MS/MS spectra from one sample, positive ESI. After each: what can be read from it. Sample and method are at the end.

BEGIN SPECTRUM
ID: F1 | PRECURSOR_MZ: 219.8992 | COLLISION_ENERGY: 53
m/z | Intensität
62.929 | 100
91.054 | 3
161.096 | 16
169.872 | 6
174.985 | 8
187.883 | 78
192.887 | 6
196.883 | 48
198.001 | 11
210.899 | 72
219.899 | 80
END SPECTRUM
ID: Reads as inorganic or metal-containing ion. Retention time: 1638 s.

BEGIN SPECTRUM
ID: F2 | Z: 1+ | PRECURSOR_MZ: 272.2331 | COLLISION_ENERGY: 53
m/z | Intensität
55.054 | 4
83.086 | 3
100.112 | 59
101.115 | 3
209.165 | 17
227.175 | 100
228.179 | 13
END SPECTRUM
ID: Mass differences fit C2H7N to 227.175. Formula candidates: C14H30N3O2+ (score 0.90, explains 79%). Top candidate: [M+H]+ of C14H29N3O2. If C14H30N3O2+: fragment formulas: 227.175 C12H23N2O2+, 209.165 C12H21N2O+, 100.112 C6H14N+, 55.054 C4H7+. Retention time: 1638 s.

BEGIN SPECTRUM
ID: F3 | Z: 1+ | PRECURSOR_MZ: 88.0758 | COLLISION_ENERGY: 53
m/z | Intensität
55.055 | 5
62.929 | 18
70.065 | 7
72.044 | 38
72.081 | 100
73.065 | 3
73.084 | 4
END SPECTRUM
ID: Composition C4H10NO+; not identified further. May be an in-source fragment. Retention time: 1637 s.

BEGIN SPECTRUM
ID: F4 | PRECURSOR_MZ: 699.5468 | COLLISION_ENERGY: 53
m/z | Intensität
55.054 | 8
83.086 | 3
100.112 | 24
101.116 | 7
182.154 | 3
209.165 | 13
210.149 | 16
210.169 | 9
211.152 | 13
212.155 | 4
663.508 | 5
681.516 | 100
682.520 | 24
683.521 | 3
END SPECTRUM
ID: Small ions: 100.112 C6H14N+, 55.054 C4H7+. Retention time: 1640 s.

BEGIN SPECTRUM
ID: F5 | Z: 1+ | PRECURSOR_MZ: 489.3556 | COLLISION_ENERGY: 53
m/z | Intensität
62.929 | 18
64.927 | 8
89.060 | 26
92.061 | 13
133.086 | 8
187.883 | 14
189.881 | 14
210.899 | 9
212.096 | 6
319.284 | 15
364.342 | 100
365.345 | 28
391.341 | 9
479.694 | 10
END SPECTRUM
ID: Small ions: 133.086 C6H13O3+, 89.060 C4H9O2+. Commonly read as 89.060 (polyethylene glycol unit), though other structures fit. Retention time: 1639 s.

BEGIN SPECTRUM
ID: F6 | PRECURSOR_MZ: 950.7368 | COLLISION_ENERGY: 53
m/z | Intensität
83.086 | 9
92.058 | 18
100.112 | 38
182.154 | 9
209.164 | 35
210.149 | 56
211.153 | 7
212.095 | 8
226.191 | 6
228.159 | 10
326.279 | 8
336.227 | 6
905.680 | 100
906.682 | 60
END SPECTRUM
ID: Mass differences fit C2H7N to 905.680. Small ions: 100.112 C6H14N+, 83.086 C6H11+. Retention time: 1640 s.

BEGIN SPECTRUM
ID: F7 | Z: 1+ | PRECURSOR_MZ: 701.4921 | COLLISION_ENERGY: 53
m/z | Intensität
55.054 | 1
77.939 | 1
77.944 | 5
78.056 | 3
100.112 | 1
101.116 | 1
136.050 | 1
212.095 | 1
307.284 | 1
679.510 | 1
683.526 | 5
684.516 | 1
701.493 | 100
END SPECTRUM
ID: Small ions: 100.112 C6H14N+, 55.054 C4H7+. Retention time: 1636 s.

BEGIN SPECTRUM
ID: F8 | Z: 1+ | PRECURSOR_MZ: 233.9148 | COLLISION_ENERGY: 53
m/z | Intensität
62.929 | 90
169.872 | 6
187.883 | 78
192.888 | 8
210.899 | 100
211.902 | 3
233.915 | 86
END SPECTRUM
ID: Reads as inorganic or metal-containing ion. Retention time: 1638 s.

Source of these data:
Instrument: Thermo Q Exactive Orbitrap
Run type: pooled QC
Method: MS/MS positive mode
Sample: chromatography: HILIC; SeQuant ZIC-pHILIC (150 x 4.2 mm, 5 um); material: Cultured cells
Data set: Chemoresistant Cancer Cell Lines are Characterized by Migratory, Amino Acid Metabolism, Protein Catabolism and IFN1 Signalling Perturbations
Accession: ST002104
